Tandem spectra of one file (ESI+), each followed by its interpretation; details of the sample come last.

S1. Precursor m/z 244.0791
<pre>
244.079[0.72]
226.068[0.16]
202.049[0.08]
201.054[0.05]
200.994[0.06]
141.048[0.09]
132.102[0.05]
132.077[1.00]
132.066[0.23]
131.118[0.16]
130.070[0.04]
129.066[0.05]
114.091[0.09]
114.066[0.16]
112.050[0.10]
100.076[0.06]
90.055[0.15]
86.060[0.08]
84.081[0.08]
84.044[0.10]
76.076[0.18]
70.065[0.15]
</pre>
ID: Composition C8H15NNaO6+; not identified further. This scan alone may not settle the call. RT 19 s.

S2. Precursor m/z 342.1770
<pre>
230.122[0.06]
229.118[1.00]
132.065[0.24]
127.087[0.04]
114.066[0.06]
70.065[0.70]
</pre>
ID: Tentative composition C14H24N5O5+. RT 20 s.
Assigned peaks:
  229.118 C10H17N2O4+
  132.065 C5H10NO3+
  114.066 C4H8N3O+
  70.065 C4H8N+

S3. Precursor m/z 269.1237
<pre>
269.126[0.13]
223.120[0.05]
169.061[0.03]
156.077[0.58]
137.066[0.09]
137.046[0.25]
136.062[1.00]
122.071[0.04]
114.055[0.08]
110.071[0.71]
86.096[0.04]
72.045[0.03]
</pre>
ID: Tentative composition C11H17N4O4+. RT 21 s.
Assigned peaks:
  269.126 C11H17N4O4+ (precursor)
  223.120 C10H15N4O2+
  156.077 C6H10N3O2+
  137.046 C5H5N4O+
  122.071 C6H8N3+
  114.055 C5H8NO2+
  110.071 C5H8N3+
  86.096 C5H12N+

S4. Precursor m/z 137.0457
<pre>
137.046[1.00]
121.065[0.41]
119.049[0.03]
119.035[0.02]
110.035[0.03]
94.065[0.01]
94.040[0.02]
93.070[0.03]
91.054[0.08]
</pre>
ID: Composition C5H5N4O+; not identified further. RT 22 s.

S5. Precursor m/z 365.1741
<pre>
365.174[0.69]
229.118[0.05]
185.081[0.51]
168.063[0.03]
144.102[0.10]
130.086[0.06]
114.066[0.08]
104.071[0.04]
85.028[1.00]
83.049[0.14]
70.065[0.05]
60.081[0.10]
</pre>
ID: C15H29N2O6S+; most likely C15H28N2O6S as [M+H]+. No structure assigned. RT 22 s.
Assigned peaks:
  365.174 C15H29N2O6S+ (precursor)
  229.118 C10H17N2O4+
  185.081 C9H13O4+
  144.102 C7H14NO2+
  130.086 C6H12NO2+
  104.071 C4H10NO2+
  85.028 C4H5O2+
  83.049 C5H7O+
  70.065 C4H8N+
  60.081 C3H10N+
Ranked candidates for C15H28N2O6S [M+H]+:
  CC(SCC(N)C(=O)O)C(C)C(=O)OC(CC(=O)[O-])C[N+](C)(C)C (in silico), p=12%
  something else, p=88%

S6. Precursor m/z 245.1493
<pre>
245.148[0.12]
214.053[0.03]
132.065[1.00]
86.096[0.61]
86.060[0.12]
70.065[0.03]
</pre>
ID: [M+H]+ of C11H20N2O4; a weak lead is CC(C)CC(N)C(=O)N1CC(O)CC1C(=O)O or something close to it. Likely class: Carboxylic acids and derivatives. RT 23 s.
Assigned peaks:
  245.148 C11H21N2O4+ (precursor)
  132.065 C5H10NO3+
  86.096 C5H12N+
  86.060 C4H8NO+
Ranked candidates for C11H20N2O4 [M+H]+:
  CC(C)CC(N)C(=O)N1CC(O)CC1C(=O)O, p=70%
  isoleucyl-hydroxyproline, CCC(C)C(N)C(=O)N1CC(O)CC1C(=O)O, p=13%
  something else, p=17%

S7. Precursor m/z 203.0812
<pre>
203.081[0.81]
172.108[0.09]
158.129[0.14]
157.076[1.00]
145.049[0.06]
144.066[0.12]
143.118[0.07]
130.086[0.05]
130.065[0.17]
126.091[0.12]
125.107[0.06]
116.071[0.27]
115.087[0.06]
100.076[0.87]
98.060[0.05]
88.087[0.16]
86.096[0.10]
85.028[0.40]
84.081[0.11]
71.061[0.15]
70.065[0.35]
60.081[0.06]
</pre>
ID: Composition C11H11N2O2+; not identified further. RT 23 s.

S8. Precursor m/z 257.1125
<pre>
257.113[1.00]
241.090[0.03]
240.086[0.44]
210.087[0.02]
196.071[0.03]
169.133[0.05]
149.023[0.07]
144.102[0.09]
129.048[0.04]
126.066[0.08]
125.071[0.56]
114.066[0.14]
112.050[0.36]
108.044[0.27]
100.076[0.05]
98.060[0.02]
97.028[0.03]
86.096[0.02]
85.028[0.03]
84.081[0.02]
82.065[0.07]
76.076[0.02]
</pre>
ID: C11H17N2O5+; most likely C11H16N2O5 as [M+H]+. No structure assigned. RT 24 s.
Assigned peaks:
  257.113 C11H17N2O5+ (precursor)
  240.086 C11H14NO5+
  169.133 C9H17N2O+
  149.023 C8H5O3+
  144.102 C7H14NO2+
  125.071 C6H9N2O+
  108.044 C6H6NO+
  100.076 C5H10NO+
  98.060 C5H8NO+
  97.028 C5H5O2+
  85.028 C4H5O2+
  82.065 C5H8N+
Ranked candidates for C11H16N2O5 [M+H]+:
  1-(beta-Ribofuranosyl)-1,4-dihydronicotinamide, NC(=O)C1=CN(C2OC(CO)C(O)C2O)C=CC1, p=45%
  something else, p=55%

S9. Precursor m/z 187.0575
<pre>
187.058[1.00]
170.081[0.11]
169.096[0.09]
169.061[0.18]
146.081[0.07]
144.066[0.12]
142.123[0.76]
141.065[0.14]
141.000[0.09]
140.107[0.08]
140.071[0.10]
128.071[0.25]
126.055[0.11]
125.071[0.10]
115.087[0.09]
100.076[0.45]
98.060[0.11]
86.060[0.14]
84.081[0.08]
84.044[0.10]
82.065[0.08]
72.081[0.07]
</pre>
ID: Small ions: 141.065 C6H9N2O2+, 84.044 C4H6NO+, 82.065 C5H8N+. RT 25 s.

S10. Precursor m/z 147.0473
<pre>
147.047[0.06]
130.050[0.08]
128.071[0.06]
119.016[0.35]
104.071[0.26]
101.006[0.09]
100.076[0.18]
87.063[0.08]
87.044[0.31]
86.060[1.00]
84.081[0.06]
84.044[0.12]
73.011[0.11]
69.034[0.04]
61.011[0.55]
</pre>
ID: Composition C6H11O2S+; not identified further. This ion alone may not settle the call. Much of the strong signal is not assigned to this ion. RT 28 s.

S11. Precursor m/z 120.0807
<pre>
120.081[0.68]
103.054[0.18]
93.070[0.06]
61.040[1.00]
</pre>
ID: Composition C8H10N+; not identified further. Possibly formed in the source. Much of the strong signal is not assigned to this ion. RT 29 s.

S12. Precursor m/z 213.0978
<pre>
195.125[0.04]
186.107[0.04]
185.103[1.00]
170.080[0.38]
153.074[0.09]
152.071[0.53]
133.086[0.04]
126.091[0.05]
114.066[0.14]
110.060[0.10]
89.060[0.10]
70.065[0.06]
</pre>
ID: Tentatively CN(C=O)c1c(N)n(C)c(=O)n(C)c1=O (C8H12N4O3, [M+H]+). RT 30 s.
Assigned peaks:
  185.103 C7H13N4O2+
  170.080 C6H10N4O2+•
  126.091 C7H12NO+
  114.066 C4H8N3O+
  110.060 C6H8NO+
  89.060 C4H9O2+
  70.065 C4H8N+
Ranked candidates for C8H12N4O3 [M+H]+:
  CN(C=O)c1c(N)n(C)c(=O)n(C)c1=O, p=52%
  something else, p=48%

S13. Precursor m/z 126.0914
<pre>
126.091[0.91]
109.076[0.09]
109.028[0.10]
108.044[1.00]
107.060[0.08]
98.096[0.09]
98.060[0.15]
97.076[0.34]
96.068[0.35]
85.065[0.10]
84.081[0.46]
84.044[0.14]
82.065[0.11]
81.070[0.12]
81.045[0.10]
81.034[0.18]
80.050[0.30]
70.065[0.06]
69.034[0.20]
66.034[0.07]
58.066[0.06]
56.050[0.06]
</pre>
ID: Composition C7H12NO+; not identified further. RT 31 s.

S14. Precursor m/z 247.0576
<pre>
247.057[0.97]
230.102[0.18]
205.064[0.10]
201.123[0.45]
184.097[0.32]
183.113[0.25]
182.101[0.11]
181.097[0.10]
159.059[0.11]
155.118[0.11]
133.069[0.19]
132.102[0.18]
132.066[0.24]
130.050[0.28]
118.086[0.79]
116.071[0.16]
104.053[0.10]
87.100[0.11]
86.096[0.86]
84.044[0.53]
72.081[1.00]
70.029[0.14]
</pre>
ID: Small ions: 132.066 C5H10NO3+, 130.050 C5H8NO3+, 118.086 C5H12NO2+, 116.071 C5H10NO2+, 86.096 C5H12N+, 84.044 C4H6NO+, 72.081 C4H10N+, 70.029 C3H4NO+. Often a marker: 86.096 (leucine or isoleucine immonium), 84.044 (glutamate or glutamine fragment); isomers are possible. RT 32 s.

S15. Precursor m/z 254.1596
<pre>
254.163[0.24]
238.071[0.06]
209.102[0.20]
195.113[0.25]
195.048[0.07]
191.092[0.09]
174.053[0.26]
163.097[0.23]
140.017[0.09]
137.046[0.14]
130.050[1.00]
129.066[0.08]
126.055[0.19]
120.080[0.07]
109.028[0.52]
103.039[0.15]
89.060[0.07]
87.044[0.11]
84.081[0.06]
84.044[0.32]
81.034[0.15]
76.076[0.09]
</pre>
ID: Tentative composition C10H24NO6+. RT 32 s.
Assigned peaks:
  209.102 C8H17O6+
  191.092 C8H15O5+
  163.097 C7H15O4+
  130.050 C5H8NO3+
  126.055 C6H8NO2+
  120.080 C8H10N+
  109.028 C6H5O2+
  103.039 C4H7O3+
  89.060 C4H9O2+
  87.044 C4H7O2+
  84.081 C5H10N+
  84.044 C4H6NO+
  81.034 C5H5O+
  76.076 C3H10NO+

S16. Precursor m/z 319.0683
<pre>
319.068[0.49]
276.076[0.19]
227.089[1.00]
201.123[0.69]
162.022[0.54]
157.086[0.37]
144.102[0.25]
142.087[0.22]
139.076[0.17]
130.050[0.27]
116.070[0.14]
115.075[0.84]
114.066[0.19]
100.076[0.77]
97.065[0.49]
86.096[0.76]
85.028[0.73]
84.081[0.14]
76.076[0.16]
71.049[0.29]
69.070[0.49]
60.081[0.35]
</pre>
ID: C13H16KN2O5+; most likely C13H16N2O5 as [M+K]+. No structure assigned. This ion alone may not settle the call. RT 34 s.
Assigned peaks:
  319.068 C13H16KN2O5+ (precursor)
  157.086 C8H13O3+
  144.102 C7H14NO2+
  142.087 C7H12NO2+
  139.076 C8H11O2+
  130.050 C5H8NO3+
  116.070 C5H10NO2+
  115.075 C6H11O2+
  100.076 C5H10NO+
  97.065 C6H9O+
  86.096 C5H12N+
  85.028 C4H5O2+
  84.081 C5H10N+
  76.076 C3H10NO+
  71.049 C4H7O+
  69.070 C5H9+
  60.081 C3H10N+

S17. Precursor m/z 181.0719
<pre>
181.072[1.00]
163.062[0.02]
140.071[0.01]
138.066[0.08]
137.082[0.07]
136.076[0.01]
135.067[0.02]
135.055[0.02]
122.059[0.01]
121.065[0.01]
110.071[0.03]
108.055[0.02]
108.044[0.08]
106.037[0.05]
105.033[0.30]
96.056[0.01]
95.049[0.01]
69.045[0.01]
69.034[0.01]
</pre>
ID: Composition C7H9N4O2+; not identified further. RT 36 s.

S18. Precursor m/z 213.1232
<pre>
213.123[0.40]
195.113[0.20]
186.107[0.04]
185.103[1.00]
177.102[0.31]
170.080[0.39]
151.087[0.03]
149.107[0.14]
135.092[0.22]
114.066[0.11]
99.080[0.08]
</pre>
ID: C10H17N2O3+; most likely C10H16N2O3 as [M+H]+. No structure assigned. RT 37 s.

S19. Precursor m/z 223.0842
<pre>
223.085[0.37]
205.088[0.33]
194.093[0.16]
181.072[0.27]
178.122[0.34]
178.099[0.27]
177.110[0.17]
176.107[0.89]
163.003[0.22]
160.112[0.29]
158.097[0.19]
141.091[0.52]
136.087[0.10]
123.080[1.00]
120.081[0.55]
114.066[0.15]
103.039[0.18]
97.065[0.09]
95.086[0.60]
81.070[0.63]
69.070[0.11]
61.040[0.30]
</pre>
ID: Small ions: 158.097 C11H12N+, 141.091 C8H13O2+, 136.087 C7H10N3+, 120.081 C8H10N+, 114.066 C4H8N3O+, 103.039 C4H7O3+, 97.065 C6H9O+, 81.070 C6H9+, 69.070 C5H9+. Often a marker: 120.081 (phenylalanine immonium); isomers are possible. RT 37 s.

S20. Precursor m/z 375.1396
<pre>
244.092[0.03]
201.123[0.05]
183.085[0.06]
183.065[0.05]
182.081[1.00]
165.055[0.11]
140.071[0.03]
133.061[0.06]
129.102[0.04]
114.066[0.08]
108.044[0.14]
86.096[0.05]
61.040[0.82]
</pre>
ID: C15H23N2O9+; most likely C15H19NO9 as [M+NH4]+. No structure assigned. This scan alone may not settle the call. RT 38 s.
Assigned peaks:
  201.123 C9H17N2O3+
  183.065 C9H11O4+
  182.081 C9H12NO3+
  165.055 C9H9O3+
  133.061 C4H9N2O3+
  108.044 C6H6NO+
  86.096 C5H12N+
Ranked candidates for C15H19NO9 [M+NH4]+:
  COc1cc(NC(C)=O)ccc1OC1OC(C(=O)O)C(O)C(O)C1O, p=44%
  COc1ccc(NC(C)=O)cc1OC1OC(C(=O)O)C(O)C(O)C1O (in silico), p=4%
  something else, p=52%

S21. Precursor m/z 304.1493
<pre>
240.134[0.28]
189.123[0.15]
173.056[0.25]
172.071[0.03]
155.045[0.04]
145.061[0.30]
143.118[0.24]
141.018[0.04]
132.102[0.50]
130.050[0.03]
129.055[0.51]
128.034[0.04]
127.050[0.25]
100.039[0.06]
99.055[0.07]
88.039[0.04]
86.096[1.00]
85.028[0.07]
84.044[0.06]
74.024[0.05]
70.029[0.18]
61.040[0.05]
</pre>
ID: C12H22N3O6+; most likely C12H21N3O6 as [M+H]+. No structure assigned. This scan alone may not settle the call. RT 39 s.
Assigned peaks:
  240.134 C11H18N3O3+
  189.123 C8H17N2O3+
  173.056 C6H9N2O4+
  155.045 C6H7N2O3+
  145.061 C5H9N2O3+
  143.118 C7H15N2O+
  132.102 C6H14NO2+
  129.055 C6H9O3+
  128.034 C5H6NO3+
  127.050 C5H7N2O2+
  100.039 C4H6NO2+
  99.055 C4H7N2O+
  86.096 C5H12N+
  85.028 C4H5O2+
  84.044 C4H6NO+
  74.024 C2H4NO2+
  70.029 C3H4NO+

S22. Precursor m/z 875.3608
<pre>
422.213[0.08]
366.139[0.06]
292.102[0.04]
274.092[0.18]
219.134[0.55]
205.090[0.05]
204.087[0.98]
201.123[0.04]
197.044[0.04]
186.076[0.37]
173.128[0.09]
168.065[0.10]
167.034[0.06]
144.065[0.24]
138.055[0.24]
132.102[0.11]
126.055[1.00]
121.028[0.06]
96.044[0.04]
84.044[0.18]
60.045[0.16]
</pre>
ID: Tentative composition C34H59N4O22+. RT 40 s.
Assigned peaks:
  422.213 C17H32N3O9+
  366.139 C14H24NO10+
  292.102 C11H18NO8+
  274.092 C11H16NO7+
  219.134 C9H19N2O4+
  204.087 C8H14NO5+
  186.076 C8H12NO4+
  173.128 C8H17N2O2+
  168.065 C8H10NO3+
  167.034 C8H7O4+
  144.065 C6H10NO3+
  138.055 C7H8NO2+
  132.102 C6H14NO2+
  126.055 C6H8NO2+
  121.028 C7H5O2+
  84.044 C4H6NO+
  60.045 C2H6NO+

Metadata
Source: Homo sapiens
Acquired on: Q Exactive
Study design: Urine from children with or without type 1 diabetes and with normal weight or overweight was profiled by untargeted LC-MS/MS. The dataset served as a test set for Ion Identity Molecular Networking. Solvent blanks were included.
Material: urine
Clinical group: no diabetes, overweight
Method: C18 RP-UHPLC, positive mode, Q Exactive
Project: IIN - Seed Urine Data
